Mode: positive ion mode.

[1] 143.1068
  143.1067   211 "C8H15O2+ (precursor)"
  120.0236   288
  97.0076   101
  88.0234   50
  79.0181   187
  73.0287   999 "C3H5O2+ (loss of C5H10)"
  71.0859   104 "C5H11+ (loss of C3H4O2)"
  55.0184   129 "C3H3O+ (loss of C5H12O)"
Annotation?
Ion C8H15O2+, likely [M+H]+ of C8H14O2; structure open. Estimated probability 0.84. RT = 4.7 min

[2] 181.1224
  181.1224   999 "C11H17O2+ (precursor)"
  163.1119   35 "C11H15O+ (loss of H2O)"
  153.1274   221 "C10H17O+ (loss of CO)"
  140.0681   31
  139.9879   64
  139.0751   22 "C8H11O2+ (loss of C3H6)"
  135.1168   186 "C10H15+ (loss of CH2O2)"
  125.0963   39 "C8H13O+ (loss of C3H4O)"
  125.0600   20 "C7H9O2+ (loss of C4H8)"
  123.0802   27 "C8H11O+ (loss of C3H6O)"
  121.1011   26 "C9H13+ (loss of C2H4O2)"
  119.0856   29 "C9H11+ (loss of C2H6O2)"
  116.9720   320
  111.0806   195 "C7H11O+ (loss of C4H6O)"
  109.1010   25 "C8H13+ (loss of C3H4O2)"
  107.0855   76 "C8H11+ (loss of C3H6O2)"
  95.0854   100 "C7H11+ (loss of C4H6O2)"
  93.0700   64 "C7H9+ (loss of C4H8O2)"
  81.0703   47 "C6H9+"
  67.0547   28 "C5H7+"
  59.0495   20 "C3H7O+"
  57.0703   51 "C4H9+"
  56.9652   38
Best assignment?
Ion formula C11H17O2+; adduct and structure open. Estimated probability 0.97. RT = 5.3 min

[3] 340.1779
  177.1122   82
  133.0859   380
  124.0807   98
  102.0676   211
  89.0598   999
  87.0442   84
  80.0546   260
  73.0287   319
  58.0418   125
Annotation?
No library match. Formula: undetermined. Small ions: 133.0859 C6H13O3+, 89.0598 C4H9O2+, 87.0442 C4H7O2+, 73.0287 C3H5O2+. Commonly read as 133.0859 (polyethylene glycol unit), 89.0598 (polyethylene glycol unit), though other structures fit. RT = 3.2 min

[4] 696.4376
  177.1123   115 "C8H17O4+ from *CCOCCOCCOCCO"
  133.0860   508 "C6H13O3+ from *CCOCCOCCO"
  89.0598   999 "C4H9O2+ from *CCOCCO"
  87.0442   161 "C4H7O2+"
Best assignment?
Likely HO-PEG15-OH, OCCOCCOCCOCCOCCOCCOCCOCCOCCOCCOCCOCCOCCOCCOCCO (C30H62O16, [M+NH4]+). Likely class: Organooxygen compounds. Estimated probability 0.89. RT = 3.2 min.
Chance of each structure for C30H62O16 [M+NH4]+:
- HO-PEG15-OH, OCCOCCOCCOCCOCCOCCOCCOCCOCCOCCOCCOCCOCCOCCOCCO (89%)
- none of these (11%)

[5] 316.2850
  316.2850   900 "C18H38NO3+ (precursor)"
  293.2807   43
  256.2635   734 "C16H34NO+ (loss of C2H4O2)"
  230.2484   63 "C14H32NO+ (loss of C4H6O2)"
  102.0913   127 "C5H12NO+"
  88.0759   130 "C4H10NO+"
  87.0442   999 "C4H7O2+"
Identity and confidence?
Tentatively 2-[dodecyl(2-hydroxyethyl)amino]ethyl acetate, CCCCCCCCCCCCN(CCO)CCOC(C)=O or a related isomer (C18H37NO3, [M+H]+). Estimated probability 0.51. RT = 5.4 min.
Chance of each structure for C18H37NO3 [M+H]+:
- 2-[dodecyl(2-hydroxyethyl)amino]ethyl acetate, CCCCCCCCCCCCN(CCO)CCOC(C)=O (35%)
- none of these (65%)

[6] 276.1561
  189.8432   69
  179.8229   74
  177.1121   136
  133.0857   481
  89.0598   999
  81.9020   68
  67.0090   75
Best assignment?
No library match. Candidate ion formulas, none certain: C11H22N3O5+, score 0.08. Small ions: 133.0857 C6H13O3+, 89.0598 C4H9O2+. Commonly read as 133.0857 (polyethylene glycol unit), 89.0598 (polyethylene glycol unit), though other structures fit. RT = 3.3 min

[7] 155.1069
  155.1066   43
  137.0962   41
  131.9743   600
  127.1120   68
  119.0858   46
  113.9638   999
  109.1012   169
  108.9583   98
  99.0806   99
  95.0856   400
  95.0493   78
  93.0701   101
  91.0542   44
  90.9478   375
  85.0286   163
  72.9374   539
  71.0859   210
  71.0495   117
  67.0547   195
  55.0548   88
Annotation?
Ion C9H15O2+, likely [M+H]+ of C9H14O2; structure open. Much of the strong signal is not assigned to this ion. RT = 4.0 min

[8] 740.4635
  177.1121   107 "C8H17O4+ from *CCOCCOCCOCCO"
  133.0860   505 "C6H13O3+ from *CCOCCOCCO"
  89.0598   999 "C4H9O2+ from *CCOCCO"
  87.0442   171 "C4H7O2+"
What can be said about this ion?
Likely HO-PEG16-OH, OCCOCCOCCOCCOCCOCCOCCOCCOCCOCCOCCOCCOCCOCCOCCOCCO (C32H66O17, [M+NH4]+). Likely class: Organooxygen compounds. Estimated probability 0.84. RT = 3.3 min.
Chance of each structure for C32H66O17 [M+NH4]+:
- HO-PEG16-OH, OCCOCCOCCOCCOCCOCCOCCOCCOCCOCCOCCOCCOCCOCCOCCOCCO (84%)
- none of these (16%)

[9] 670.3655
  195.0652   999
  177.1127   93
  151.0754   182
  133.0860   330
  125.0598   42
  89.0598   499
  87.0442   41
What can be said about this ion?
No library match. Formula: undetermined. Small ions: 151.0754 C9H11O2+, 133.0860 C6H13O3+, 89.0598 C4H9O2+. Commonly read as 133.0860 (polyethylene glycol unit), 89.0598 (polyethylene glycol unit), though other structures fit. RT = 4.1 min

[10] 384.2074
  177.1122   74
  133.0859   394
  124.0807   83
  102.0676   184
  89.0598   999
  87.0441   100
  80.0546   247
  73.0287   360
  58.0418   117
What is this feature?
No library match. Formula: undetermined. Small ions: 133.0859 C6H13O3+, 89.0598 C4H9O2+, 87.0441 C4H7O2+, 73.0287 C3H5O2+. Commonly read as 133.0859 (polyethylene glycol unit), 89.0598 (polyethylene glycol unit), though other structures fit. RT = 3.3 min

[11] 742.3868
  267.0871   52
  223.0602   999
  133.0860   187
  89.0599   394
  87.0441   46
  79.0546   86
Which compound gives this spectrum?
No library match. Formula: undetermined. Small ions: 133.0860 C6H13O3+, 89.0599 C4H9O2+, 79.0546 C6H7+. Commonly read as 133.0860 (polyethylene glycol unit), 89.0599 (polyethylene glycol unit), though other structures fit. RT = 4.2 min

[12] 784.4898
  177.1122   133 "C8H17O4+ from *CCOCCOCCOCCO"
  133.0859   551 "C6H13O3+ from *CCOCCOCCO"
  131.0705   47 "C6H11O3+"
  89.0598   999 "C4H9O2+ from *CCOCCO"
  87.0442   187 "C4H7O2+"
Best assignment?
Likely HO-PEG17-OH, OCCOCCOCCOCCOCCOCCOCCOCCOCCOCCOCCOCCOCCOCCOCCOCCOCCO (C34H70O18, [M+NH4]+). Likely class: Organooxygen compounds. Estimated probability 0.87. RT = 3.3 min.
Chance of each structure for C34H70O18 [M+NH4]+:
- HO-PEG17-OH, OCCOCCOCCOCCOCCOCCOCCOCCOCCOCCOCCOCCOCCOCCOCCOCCOCCO (87%)
- none of these (13%)

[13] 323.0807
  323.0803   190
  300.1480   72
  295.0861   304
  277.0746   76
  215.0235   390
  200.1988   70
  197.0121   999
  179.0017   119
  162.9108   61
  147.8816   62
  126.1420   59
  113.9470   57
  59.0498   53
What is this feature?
Reads as metal adduct ion. Estimated probability 0.71. RT = 4.4 min

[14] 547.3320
  177.1119   93 "C8H17O4+ from *CCOCCOCCOCCO"
  133.0860   586 "C6H13O3+ from *CCOCCOCCO"
  89.0598   999 "C4H9O2+ from *CCOCCO"
  87.0442   119 "C4H7O2+"
Identity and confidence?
Likely dodecaethylene glycol, OCCOCCOCCOCCOCCOCCOCCOCCOCCOCCOCCOCCO (C24H50O13, [M+H]+). Likely class: Organooxygen compounds. Estimated probability 0.84. RT = 3.4 min.
Chance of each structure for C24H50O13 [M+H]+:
- dodecaethylene glycol, OCCOCCOCCOCCOCCOCCOCCOCCOCCOCCOCCOCCO (84%)
- none of these (16%)

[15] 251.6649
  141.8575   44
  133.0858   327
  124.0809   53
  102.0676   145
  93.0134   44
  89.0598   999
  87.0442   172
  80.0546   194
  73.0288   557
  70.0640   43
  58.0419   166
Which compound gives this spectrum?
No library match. Formula: undetermined. RT = 3.2 min

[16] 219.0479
  219.0476   633 "C12H11O2S+ (precursor)"
  141.0005   999 "C6H5O2S+ from *S(=O)(=O)c1ccccc1"
  105.0448   231
  95.0492   884 "C6H7O+"
  77.0388   93 "C6H5+ phenyl"
  53.0391   302 "C4H5+"
Annotation?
Likely Diphenylsulfone, O=S(=O)(c1ccccc1)c1ccccc1 (C12H10O2S, [M+H]+). Likely class: Benzene and substituted derivatives. Estimated probability 0.90. RT = 4.8 min.
Chance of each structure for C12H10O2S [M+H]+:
- Diphenylsulfone, O=S(=O)(c1ccccc1)c1ccccc1 (90%)
- none of these (10%)

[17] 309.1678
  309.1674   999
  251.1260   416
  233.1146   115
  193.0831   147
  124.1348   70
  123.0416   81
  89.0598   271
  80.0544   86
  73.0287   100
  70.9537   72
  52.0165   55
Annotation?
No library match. Formula: undetermined. Small ions: 89.0598 C4H9O2+, 73.0287 C3H5O2+. Commonly read as 89.0598 (polyethylene glycol unit), though other structures fit. RT = 3.5 min

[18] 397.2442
  177.1122   40 "C8H17O4+"
  133.0859   323 "C6H13O3+"
  117.0912   46 "C6H13O2+"
  89.0598   999 "C4H9O2+"
  87.0442   270 "C4H7O2+"
  73.0651   49 "C4H9O+"
Best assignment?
Tentative composition C18H37O9+. Estimated probability 0.90. RT = 3.2 min.
Chance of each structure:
- Nonaethylene glycol, OCCOCCOCCOCCOCCOCCOCCOCCOCCO as [M+H-H2O]+ (29%)
- C=COCCOCCOCCOCCOCCOCCOCCOCCO as [M+H]+ (23%)
- 1,4,7,10,13,16,19,22,25-nonaoxacycloheptacosane, C1COCCOCCOCCOCCOCCOCCOCCOCCO1 as [M+H]+ (11%)
- CCOCCOCCOCCOCCOCCOCCOCCC(=O)OC as [M+H]+ (6%)
- none of these (31%)

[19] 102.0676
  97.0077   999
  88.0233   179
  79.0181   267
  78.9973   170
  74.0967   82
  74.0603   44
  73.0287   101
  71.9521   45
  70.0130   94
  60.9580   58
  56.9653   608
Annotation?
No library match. Formula: undetermined. Small ions: 73.0287 C3H5O2+. RT = 3.2 min

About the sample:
Source given for the study: environmental samples
Mass spectrometer: Q Exactive
Method: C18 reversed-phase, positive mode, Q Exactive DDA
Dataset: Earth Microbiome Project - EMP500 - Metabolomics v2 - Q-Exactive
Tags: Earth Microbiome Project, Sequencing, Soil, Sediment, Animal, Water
